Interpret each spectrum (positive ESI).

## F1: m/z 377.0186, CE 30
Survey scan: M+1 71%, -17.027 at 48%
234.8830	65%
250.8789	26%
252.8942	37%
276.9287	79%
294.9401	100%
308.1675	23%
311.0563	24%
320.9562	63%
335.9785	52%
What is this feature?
Reads as inorganic or metal-containing ion. Eluted at 3511 s.

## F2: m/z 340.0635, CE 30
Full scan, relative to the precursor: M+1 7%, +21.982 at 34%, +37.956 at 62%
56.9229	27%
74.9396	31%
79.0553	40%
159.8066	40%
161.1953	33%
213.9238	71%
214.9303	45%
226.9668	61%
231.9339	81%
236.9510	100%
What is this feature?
Reads as inorganic or metal-containing ion. Eluted at 3513 s.

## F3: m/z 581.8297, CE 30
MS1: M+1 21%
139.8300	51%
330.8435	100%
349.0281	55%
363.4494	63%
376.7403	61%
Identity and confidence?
Reads as inorganic or metal-containing ion. Eluted at 3518 s.

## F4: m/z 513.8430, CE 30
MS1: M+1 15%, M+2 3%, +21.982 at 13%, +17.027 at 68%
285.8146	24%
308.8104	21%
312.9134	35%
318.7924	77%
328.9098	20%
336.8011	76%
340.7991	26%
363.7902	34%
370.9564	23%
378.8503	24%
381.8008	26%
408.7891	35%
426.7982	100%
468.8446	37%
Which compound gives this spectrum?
Reads as inorganic or metal-containing ion. Eluted at 3557 s.

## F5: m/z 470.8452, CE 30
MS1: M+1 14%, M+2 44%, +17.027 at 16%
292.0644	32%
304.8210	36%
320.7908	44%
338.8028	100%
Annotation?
Reads as inorganic or metal-containing ion. Eluted at 3557 s.

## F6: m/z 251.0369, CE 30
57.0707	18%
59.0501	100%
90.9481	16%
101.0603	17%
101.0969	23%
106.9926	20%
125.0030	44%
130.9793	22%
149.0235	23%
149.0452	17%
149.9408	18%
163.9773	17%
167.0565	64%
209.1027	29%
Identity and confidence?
Not annotated. The spectrum may be mixed. Eluted at 3559 s.

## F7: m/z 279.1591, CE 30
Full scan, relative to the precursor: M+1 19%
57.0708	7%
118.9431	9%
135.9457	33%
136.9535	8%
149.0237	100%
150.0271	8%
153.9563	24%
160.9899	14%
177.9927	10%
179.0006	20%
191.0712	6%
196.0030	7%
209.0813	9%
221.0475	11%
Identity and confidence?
Ion C16H23O4+, likely [M+H]+ of C16H22O4; structure open. Much of the strong signal is not assigned to this ion. Eluted at 3561 s.

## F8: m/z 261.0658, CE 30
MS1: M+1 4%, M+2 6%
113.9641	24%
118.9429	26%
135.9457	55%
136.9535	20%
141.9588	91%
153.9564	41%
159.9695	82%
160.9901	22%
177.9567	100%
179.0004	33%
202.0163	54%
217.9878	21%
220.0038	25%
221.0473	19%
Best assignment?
Reads as iron adduct ion (FeC9H19NO4+). Eluted at 3564 s.

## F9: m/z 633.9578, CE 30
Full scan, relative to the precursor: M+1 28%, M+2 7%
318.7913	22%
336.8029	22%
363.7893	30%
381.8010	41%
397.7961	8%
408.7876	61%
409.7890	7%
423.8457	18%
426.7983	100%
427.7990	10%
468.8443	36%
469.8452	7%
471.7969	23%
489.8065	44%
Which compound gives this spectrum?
Reads as inorganic or metal-containing ion. Eluted at 3565 s.

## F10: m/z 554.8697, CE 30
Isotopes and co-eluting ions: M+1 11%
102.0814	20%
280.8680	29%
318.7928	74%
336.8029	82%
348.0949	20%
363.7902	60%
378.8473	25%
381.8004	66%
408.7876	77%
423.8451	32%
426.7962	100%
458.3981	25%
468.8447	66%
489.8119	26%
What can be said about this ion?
Reads as inorganic or metal-containing ion. Eluted at 3566 s.

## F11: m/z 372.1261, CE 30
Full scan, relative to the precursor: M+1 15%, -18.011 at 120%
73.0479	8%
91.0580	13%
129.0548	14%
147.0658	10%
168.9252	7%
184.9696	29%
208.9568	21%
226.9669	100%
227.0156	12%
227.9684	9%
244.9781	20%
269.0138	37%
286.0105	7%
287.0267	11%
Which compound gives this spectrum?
No annotation. Eluted at 3566 s.

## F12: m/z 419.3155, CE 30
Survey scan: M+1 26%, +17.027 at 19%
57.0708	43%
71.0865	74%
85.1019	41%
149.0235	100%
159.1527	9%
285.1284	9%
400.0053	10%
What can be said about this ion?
Ion C26H43O4+, likely [M+H]+ of C26H42O4; structure open. Likely class: Benzene and substituted derivatives. Eluted at 3568 s.
Ranked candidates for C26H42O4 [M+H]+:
  Diisononyl phthalate, CC(C)CCCCCCOC(=O)c1ccccc1C(=O)OCCCCCCC(C)C, p=0.30
  Bis(3,5,5-trimethylhexyl) phthalate, CC(CCOC(=O)c1ccccc1C(=O)OCCC(C)CC(C)(C)C)CC(C)(C)C, p=0.05
  bis(2,4-dimethylheptyl) benzene-1,2-dicarboxylate, CCCC(C)CC(C)COC(=O)c1ccccc1C(=O)OCC(C)CC(C)CCC, p=0.03
  none of these, p=0.62
Peak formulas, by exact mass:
  m/z 57.0708 C4H9+
  m/z 71.0865 C5H11+
  m/z 85.1019 C6H13+
  m/z 149.0235 C8H5O3+

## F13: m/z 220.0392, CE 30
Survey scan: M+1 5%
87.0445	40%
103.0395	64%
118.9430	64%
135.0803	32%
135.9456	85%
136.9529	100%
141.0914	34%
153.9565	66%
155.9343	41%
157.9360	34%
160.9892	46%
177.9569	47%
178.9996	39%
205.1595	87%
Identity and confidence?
Reads as iron adduct ion (FeC7H16O4+). Eluted at 3570 s.

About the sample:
Organism listed for the study: Reticulitermes speratus
Instrument: Q Exactive
Sample: sex: female; tissue: Secondary queen midgut content; organism: Reticulitermes speratus; isolate: SQMC_MT552
Repository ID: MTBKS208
